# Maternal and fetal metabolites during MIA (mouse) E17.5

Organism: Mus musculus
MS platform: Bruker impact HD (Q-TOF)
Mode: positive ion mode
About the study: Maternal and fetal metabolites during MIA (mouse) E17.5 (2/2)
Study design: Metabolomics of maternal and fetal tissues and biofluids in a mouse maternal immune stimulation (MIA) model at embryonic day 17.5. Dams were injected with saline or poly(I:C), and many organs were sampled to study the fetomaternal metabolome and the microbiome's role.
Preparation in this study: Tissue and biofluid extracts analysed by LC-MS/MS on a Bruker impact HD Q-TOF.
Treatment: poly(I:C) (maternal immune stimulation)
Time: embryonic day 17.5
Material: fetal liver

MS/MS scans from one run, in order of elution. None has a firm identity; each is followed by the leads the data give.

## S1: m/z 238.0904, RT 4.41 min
small [below 5%]	86.0027, 86.9808, 119.0550, 120.0946, 130.0669, 135.1021, 145.0867, 146.0979, 146.9950, 149.0386, 158.0991, 193.0917, 198.0592 [C9H12NO2S+ (loss of C3H4)], 202.0148, 236.1263
medium [5-20%]	192.0830 [C11H14NS+ (loss of CH2O2)]
large [above 20% of base peak]	134.0966 [C9H12N+ (loss of C3H4O2S)], 238.0901 [C12H16NO2S+ precursor]
Annotation: Ion formula probably C12H16NO2S+.
Structure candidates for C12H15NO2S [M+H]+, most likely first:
  2-(4-ethylphenyl)-1,3-thiazolidine-4-carboxylic acid, CCc1ccc(C2NC(C(=O)O)CS2)cc1 0.22
  Cc1cc(C)c2c(c1)N(C)CC(C(=O)O)S2 0.07
  other 0.71

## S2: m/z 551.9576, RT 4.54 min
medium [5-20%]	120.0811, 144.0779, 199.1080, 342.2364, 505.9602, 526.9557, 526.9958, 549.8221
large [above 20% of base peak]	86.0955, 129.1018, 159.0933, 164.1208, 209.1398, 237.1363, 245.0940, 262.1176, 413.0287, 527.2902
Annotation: Small ions: 120.0811 C8H10N+, 86.0955 C5H12N+. Often a marker: 120.0811 (phenylalanine immonium), 86.0955 (leucine or isoleucine immonium); isomers are possible.

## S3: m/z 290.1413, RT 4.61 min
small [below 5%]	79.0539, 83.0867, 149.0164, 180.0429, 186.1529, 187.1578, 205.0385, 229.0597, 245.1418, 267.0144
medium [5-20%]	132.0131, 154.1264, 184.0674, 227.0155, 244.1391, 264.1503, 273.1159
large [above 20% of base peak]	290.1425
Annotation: Neutral losses: NH3 to 273.1159. Small ions: 83.0867 C6H11+, 79.0539 C6H7+.

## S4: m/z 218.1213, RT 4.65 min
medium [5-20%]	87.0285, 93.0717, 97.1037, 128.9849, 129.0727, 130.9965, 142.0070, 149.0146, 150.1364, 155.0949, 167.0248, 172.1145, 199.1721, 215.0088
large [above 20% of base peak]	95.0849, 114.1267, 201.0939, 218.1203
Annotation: Ion C10H20NO2S+, likely [M+H]+ of C10H19NO2S; structure open.

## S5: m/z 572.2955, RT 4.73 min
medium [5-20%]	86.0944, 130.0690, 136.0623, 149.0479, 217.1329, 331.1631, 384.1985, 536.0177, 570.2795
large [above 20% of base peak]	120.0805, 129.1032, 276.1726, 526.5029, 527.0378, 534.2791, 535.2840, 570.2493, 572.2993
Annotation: Small ions: 129.1032 C6H13N2O+, 120.0805 C8H10N+. Often a marker: 120.0805 (phenylalanine immonium); isomers are possible.

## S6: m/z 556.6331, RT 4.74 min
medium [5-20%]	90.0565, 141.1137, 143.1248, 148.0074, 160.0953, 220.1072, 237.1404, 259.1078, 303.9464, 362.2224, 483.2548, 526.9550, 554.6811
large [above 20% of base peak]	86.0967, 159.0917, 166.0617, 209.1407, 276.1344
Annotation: Small ions: 159.0917 C10H11N2+, 86.0967 C5H12N+. Often a marker: 159.0917 (tryptophan immonium), 86.0967 (leucine or isoleucine immonium); isomers are possible.

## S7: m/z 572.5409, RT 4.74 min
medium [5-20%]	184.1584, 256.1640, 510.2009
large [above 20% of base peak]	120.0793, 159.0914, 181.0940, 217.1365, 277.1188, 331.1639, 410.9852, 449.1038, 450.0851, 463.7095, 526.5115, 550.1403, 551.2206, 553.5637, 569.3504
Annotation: Small ions: 159.0914 C10H11N2+. Often a marker: 159.0914 (tryptophan immonium); isomers are possible.

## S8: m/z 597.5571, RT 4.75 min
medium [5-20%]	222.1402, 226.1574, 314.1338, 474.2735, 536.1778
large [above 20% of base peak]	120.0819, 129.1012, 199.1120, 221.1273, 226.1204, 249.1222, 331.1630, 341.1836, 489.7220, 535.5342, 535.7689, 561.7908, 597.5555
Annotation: Small ions: 120.0819 C8H10N+. Often a marker: 120.0819 (phenylalanine immonium); isomers are possible.

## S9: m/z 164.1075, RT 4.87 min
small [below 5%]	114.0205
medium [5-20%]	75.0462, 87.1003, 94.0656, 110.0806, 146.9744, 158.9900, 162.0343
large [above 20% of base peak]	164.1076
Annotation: Ion C10H14NO+, likely [M+H]+ of C10H13NO; structure open.

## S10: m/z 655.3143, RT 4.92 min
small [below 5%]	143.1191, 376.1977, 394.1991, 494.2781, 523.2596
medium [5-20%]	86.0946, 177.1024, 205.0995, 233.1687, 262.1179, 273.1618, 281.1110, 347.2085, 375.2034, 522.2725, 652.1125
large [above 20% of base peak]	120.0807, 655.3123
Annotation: Small ions: 143.1191 C7H15N2O+, 120.0807 C8H10N+. Often a marker: 120.0807 (phenylalanine immonium); isomers are possible.

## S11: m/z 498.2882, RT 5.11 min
medium [5-20%]	128.0174 [C5H6NOS+], 135.1190, 147.1205 [C8H19S+], 159.1182, 161.1300, 183.1188, 213.1669 [C13H25S+], 337.2505, 338.2619, 347.1261, 462.2626, 464.2618 [C26H40O5S+•], 480.2326
large [above 20% of base peak]	126.0217 [C2H8NO3S+], 355.2696, 480.2763 [C26H42NO5S+ (loss of H2O)], 481.2771, 498.2859 [C26H44NO6S+ precursor]
Annotation: Ion C26H44NO6S+, likely [M+H]+ of C26H43NO6S; structure open. Likely class: Steroids and steroid derivatives.

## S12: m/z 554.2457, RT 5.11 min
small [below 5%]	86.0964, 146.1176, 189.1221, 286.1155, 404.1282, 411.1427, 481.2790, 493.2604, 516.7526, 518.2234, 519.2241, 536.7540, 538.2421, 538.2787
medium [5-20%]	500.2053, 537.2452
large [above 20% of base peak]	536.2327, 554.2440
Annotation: Neutral losses: H2O to 536.2327. Small ions: 86.0964 C5H12N+.

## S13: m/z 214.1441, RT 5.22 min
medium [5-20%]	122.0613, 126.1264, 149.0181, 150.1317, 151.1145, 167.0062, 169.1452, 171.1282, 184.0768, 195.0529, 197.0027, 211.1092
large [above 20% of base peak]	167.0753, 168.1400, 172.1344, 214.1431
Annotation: Ion C11H20NO3+, likely [M+H]+ of C11H19NO3; structure open.

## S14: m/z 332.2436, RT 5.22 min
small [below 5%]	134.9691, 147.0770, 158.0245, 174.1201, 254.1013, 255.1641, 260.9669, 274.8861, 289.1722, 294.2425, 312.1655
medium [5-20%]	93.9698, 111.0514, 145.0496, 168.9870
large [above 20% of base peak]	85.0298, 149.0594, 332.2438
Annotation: Ion formula probably C17H34NO5+.

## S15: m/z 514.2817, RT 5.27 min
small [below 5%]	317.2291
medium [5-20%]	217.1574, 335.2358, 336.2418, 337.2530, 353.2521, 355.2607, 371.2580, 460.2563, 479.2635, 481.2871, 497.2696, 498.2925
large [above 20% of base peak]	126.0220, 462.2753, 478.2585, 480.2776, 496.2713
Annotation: Ion formula probably C26H44NO7S+.
